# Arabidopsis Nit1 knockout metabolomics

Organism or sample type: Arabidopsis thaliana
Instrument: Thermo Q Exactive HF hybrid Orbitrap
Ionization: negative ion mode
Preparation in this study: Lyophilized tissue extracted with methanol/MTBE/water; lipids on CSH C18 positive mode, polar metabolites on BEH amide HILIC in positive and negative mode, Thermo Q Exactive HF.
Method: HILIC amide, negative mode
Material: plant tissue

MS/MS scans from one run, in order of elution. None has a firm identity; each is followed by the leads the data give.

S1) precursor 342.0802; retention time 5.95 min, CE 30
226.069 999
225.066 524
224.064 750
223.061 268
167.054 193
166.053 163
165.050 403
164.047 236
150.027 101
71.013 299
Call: Low-mass fragments fit 71.013 C3H3O2-.

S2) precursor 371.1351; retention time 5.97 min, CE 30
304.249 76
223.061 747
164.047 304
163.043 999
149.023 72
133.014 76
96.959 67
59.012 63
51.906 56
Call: Best ion formula, uncertain: C17H23O9-.

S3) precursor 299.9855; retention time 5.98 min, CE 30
299.986 80 precursor
241.002 999 C6H9O8S- (loss of CHNS)
240.943 11
96.959 159 HO4S-
57.974 153 CNS-
Call: Best ion formula, uncertain: C7H10NO8S2-.
Chance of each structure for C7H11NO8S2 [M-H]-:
  N#CSC1OC(COS(=O)(=O)O)C(O)C(O)C1O (in silico) 0.11
  none of these 0.89
